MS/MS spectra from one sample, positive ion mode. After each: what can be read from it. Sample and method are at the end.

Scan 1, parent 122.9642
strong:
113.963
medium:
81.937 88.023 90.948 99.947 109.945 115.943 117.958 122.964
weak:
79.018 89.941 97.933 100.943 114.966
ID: Likely inorganic or metal-containing ion. Confidence 0.80. Elutes at 888 s.

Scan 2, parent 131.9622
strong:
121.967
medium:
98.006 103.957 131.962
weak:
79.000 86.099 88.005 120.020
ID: Likely inorganic or metal-containing ion. Confidence 0.80. Elutes at 875 s.

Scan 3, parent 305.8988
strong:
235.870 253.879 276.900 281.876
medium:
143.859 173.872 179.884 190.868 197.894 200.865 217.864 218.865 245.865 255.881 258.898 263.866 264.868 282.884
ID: Likely inorganic or metal-containing ion. Confidence 0.65. Elutes at 892 s.

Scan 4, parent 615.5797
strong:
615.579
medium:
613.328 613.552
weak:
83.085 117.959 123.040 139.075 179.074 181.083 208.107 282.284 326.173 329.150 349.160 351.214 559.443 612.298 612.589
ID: Ion formula C38H76N2NaO2+; adduct and structure open. This ion alone may not settle the call. Elutes at 854 s.

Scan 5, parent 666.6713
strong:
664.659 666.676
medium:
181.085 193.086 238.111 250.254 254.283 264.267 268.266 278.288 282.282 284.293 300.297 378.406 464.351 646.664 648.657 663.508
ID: Losses from the precursor: HF to 646.664. Elutes at 837 s.

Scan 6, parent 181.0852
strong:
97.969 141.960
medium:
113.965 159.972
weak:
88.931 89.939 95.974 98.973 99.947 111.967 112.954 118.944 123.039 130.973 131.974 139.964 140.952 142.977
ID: Likely inorganic or metal-containing ion. Confidence 0.80. Elutes at 902 s.

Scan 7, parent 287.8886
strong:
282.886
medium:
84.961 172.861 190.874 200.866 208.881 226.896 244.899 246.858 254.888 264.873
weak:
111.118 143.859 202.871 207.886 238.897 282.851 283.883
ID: Likely inorganic or metal-containing ion. Confidence 0.65. Elutes at 894 s.

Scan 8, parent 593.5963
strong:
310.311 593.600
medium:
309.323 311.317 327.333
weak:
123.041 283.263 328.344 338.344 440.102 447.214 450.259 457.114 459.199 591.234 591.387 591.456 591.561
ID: [M+H]+ of C38H76N2O2; a weak lead is CCCCCCCCCCCCCCCCCC(=O)NCCNC(=O)CCCCCCCCCCCCCCCCC or something close to it. This scan alone may not settle the call. Confidence 0.65. Elutes at 852 s.
Ranked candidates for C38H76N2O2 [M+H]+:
CCCCCCCCCCCCCCCCCC(=O)NCCNC(=O)CCCCCCCCCCCCCCCCC, p=65%
none of these, p=35%
Peak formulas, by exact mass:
m/z 593.600 precursor
m/z 310.311 C20H40NO+
m/z 283.263 C18H35O2+

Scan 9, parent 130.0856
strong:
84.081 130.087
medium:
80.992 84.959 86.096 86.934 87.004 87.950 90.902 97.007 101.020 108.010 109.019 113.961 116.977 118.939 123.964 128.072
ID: Losses from the precursor: CO2 to 86.096. By mass alone: 84.081 C5H10N+. Possible markers: 84.081 (lysine or pipecolate immonium). Elutes at 901 s.

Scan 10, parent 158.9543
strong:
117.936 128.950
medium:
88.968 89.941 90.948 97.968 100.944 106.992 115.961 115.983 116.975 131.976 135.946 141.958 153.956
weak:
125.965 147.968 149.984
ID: Likely inorganic or metal-containing ion. Confidence 0.65. Elutes at 898 s.

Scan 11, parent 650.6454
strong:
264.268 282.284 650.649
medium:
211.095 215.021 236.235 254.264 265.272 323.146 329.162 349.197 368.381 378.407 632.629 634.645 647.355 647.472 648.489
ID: C42H84NO3+; most likely C42H83NO3 as [M+H]+. No structure assigned. Much of the strong signal is not assigned to this ion. Elutes at 864 s.

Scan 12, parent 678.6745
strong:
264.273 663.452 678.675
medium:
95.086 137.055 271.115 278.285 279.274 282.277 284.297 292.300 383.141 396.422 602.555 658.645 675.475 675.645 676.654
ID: Best ion formula, uncertain: C44H88NO3+. This scan alone may not settle the call. Much of the strong signal is not assigned to this ion. Elutes at 842 s.

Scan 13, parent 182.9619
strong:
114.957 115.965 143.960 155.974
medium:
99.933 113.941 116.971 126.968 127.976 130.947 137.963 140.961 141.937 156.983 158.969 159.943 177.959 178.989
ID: Likely inorganic or metal-containing ion. Confidence 0.65. Elutes at 877 s.

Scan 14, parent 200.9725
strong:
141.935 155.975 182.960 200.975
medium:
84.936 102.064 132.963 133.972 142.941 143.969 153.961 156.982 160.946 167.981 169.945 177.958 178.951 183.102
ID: Likely inorganic or metal-containing ion. Confidence 0.65. Elutes at 877 s.

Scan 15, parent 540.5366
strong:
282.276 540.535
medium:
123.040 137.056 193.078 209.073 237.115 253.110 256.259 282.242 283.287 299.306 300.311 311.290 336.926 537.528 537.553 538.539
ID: Ion formula C34H70NO3+; adduct and structure open. This scan alone may not settle the call. Much of the strong signal is not assigned to this ion. Elutes at 870 s.

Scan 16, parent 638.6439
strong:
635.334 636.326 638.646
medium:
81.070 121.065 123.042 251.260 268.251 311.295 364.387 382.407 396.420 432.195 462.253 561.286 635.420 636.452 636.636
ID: By mass alone: 121.065 C8H9O+, 81.070 C6H9+. Elutes at 842 s.

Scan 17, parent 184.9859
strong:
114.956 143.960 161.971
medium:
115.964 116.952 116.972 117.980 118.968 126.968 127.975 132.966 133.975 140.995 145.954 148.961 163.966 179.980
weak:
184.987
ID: Likely inorganic or metal-containing ion. Confidence 0.80. Elutes at 880 s.

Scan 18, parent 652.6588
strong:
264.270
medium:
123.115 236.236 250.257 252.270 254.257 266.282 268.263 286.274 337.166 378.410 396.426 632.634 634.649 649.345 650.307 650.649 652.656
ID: Best ion formula, uncertain: C42H86NO3+. This scan alone may not settle the call. Elutes at 863 s.

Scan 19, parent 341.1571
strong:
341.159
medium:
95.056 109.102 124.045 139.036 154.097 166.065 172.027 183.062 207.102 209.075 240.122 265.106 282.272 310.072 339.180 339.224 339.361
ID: Best ion formula, uncertain: C15H26NaO7+. The call may need more than this one scan. Elutes at 865 s.

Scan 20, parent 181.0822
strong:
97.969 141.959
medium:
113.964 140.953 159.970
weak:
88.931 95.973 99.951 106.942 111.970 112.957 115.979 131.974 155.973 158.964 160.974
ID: Likely inorganic or metal-containing ion. Confidence 0.80. Elutes at 900 s.

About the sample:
Organism or sample type: Citrus sinensis
MS platform: maXis 4G
Preparation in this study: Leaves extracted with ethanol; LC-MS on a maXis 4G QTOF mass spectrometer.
Material: leaf
Extract: ethanol
Method: maXis 4G LC-MS
Dataset: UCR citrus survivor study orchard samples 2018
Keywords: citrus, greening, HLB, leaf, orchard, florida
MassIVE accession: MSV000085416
